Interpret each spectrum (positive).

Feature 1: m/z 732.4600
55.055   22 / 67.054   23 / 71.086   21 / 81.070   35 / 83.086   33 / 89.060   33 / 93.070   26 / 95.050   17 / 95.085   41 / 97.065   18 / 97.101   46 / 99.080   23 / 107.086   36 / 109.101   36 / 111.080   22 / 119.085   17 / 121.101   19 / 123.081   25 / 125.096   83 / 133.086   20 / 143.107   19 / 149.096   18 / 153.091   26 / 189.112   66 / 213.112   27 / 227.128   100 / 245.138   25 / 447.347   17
Fragments with one fitting formula: 97.101 C7H13+, 89.060 C4H9O2+, 83.086 C6H11+, 81.070 C6H9+, 71.086 C5H11+, 67.054 C5H7+, 55.055 C4H7+. Often a marker: 89.060 (polyethylene glycol unit); isomers are possible. Formula: undetermined. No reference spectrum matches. RT 310 s.

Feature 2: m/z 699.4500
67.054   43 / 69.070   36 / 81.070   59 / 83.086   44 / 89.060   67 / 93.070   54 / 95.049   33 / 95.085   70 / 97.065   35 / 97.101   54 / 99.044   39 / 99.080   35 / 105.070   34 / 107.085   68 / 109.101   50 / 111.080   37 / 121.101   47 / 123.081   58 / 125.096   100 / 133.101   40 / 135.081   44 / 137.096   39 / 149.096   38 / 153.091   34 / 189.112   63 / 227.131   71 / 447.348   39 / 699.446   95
Fragments with one fitting formula: 133.101 C10H13+, 105.070 C8H9+, 97.101 C7H13+, 89.060 C4H9O2+, 83.086 C6H11+, 69.070 C5H9+, 67.054 C5H7+. Often a marker: 89.060 (polyethylene glycol unit); isomers are possible. Formula: undetermined. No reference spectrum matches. RT 310 s.

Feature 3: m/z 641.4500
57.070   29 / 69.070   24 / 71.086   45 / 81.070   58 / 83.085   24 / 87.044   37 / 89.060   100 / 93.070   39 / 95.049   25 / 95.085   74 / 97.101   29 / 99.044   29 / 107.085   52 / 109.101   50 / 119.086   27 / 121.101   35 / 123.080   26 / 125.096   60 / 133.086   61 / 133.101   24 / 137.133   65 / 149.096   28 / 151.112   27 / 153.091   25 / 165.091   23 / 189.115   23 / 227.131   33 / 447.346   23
Fragments with one fitting formula: 137.133 C10H17+, 97.101 C7H13+, 89.060 C4H9O2+, 87.044 C4H7O2+, 83.085 C6H11+, 71.086 C5H11+, 69.070 C5H9+, 57.070 C4H9+. Often a marker: 89.060 (polyethylene glycol unit); isomers are possible. Formula: undetermined. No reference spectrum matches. RT 311 s.

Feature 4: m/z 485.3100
55.055   29 (C4H7+) / 57.070   27 (C4H9+) / 67.054   35 (C5H7+) / 69.070   30 (C5H9+) / 71.086   69 (C5H11+) / 81.070   62 (C6H9+) / 83.086   47 (C6H11+) / 89.060   26 (C4H9O2+) / 93.070   39 (C7H9+) / 95.085   64 (C7H11+) / 97.065   34 (C6H9O+) / 97.101   78 (C7H13+) / 99.080   62 (C6H11O+) / 107.085   44 (C8H11+) / 109.101   46 (C8H13+) / 111.080   26 (C7H11O+) / 121.101   34 / 123.080   26 / 125.096   100 / 137.096   23 (C9H13O+) / 151.112   30 (C10H15O+) / 153.091   24 (C9H13O2+) / 189.112   61 (C9H17O4+) / 227.127   38 (C12H19O4+) / 293.210   29 (C18H29O3+) / 313.236   29 (C18H33O4+) / 447.346   22 / 485.312   24 (C26H45O8+ precursor)
Best ion formula, uncertain: C26H45O8+. The call may need more than this one scan. RT 311 s.

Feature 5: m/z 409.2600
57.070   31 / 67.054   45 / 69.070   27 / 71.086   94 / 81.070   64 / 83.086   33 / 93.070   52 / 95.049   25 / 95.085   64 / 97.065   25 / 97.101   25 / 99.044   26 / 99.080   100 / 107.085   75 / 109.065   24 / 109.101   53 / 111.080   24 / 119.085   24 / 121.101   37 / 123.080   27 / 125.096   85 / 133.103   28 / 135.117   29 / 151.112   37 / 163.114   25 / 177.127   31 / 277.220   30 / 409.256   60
Mass differences fit C5H8O4 to 277.220. Fragments with one fitting formula: 97.101 C7H13+, 83.086 C6H11+, 71.086 C5H11+, 69.070 C5H9+, 67.054 C5H7+, 57.070 C4H9+. Formula candidates: C20H41O6S+ (100% of fragment height); C23H37O6+ (92% of fragment height). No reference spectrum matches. RT 311 s.

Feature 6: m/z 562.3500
55.055   15 (C4H7+) / 57.070   40 (C4H9+) / 67.055   13 (C5H7+) / 71.086   28 (C5H11+) / 83.086   40 (C6H11+) / 85.101   15 (C6H13+) / 87.044   16 (C4H7O2+) / 89.060   55 (C4H9O2+) / 97.101   40 (C7H13+) / 107.085   16 (C8H11+) / 109.101   16 (C8H13+) / 111.080   20 (C7H11O+) / 121.065   14 (C8H9O+) / 125.096   64 / 127.112   22 (C8H15O+) / 133.086   26 (C6H13O3+) / 157.086   15 (C8H13O3+) / 171.101   14 (C9H15O3+) / 175.096   34 (C8H15O4+) / 189.112   57 (C9H17O4+) / 213.112   49 (C11H17O4+) / 227.128   100 / 228.131   15 / 357.227   53 / 371.243   31 / 383.206   26 / 401.217   14 / 527.320   25
Best ion formula, uncertain: C26H54NNaO8P+. Another ion of the same compound would help confirm this. RT 311 s.

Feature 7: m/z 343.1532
105.033   68 (C7H5O+) / 106.037   6 / 163.075   100 (C10H11O2+) / 164.079   13
Tentatively Di(propylene glycol) dibenzoate, CC(COCC(C)OC(=O)c1ccccc1)OC(=O)c1ccccc1 (C20H22O5, [M+H]+). Class: Benzene and substituted derivatives. RT 315 s.
Structure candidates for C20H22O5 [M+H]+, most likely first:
Di(propylene glycol) dibenzoate, CC(COCC(C)OC(=O)c1ccccc1)OC(=O)c1ccccc1, p=0.61
2-(2-benzoyloxypropoxy)propyl benzoate, CC(COC(=O)c1ccccc1)OCC(C)OC(=O)c1ccccc1, p=0.11
3-(3-benzoyloxypropoxy)propyl benzoate, O=C(OCCCOCCCOC(=O)c1ccccc1)c1ccccc1, p=0.10
2-(1-benzoyloxypropan-2-yloxy)propyl benzoate, CC(COC(=O)c1ccccc1)OC(C)COC(=O)c1ccccc1, p=0.09
not listed, p=0.09

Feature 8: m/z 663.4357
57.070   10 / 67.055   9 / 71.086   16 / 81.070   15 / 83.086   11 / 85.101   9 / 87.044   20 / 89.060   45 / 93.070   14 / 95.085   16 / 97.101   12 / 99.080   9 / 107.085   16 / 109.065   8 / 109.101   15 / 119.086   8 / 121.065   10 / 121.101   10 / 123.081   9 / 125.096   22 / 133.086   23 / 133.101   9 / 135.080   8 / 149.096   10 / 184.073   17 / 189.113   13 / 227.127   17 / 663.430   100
Fragments with one fitting formula: 119.086 C9H11+, 97.101 C7H13+, 89.060 C4H9O2+, 87.044 C4H7O2+, 85.101 C6H13+, 83.086 C6H11+, 71.086 C5H11+, 67.055 C5H7+, 57.070 C4H9+. Often a marker: 89.060 (polyethylene glycol unit); isomers are possible. Formula: undetermined. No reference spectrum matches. RT 318 s.

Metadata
Source: Homo sapiens
Mass spectrometer: Q Exactive
Preparation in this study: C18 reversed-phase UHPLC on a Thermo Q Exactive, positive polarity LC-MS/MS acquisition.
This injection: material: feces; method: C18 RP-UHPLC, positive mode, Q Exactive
Data set: ONR HumanStudy
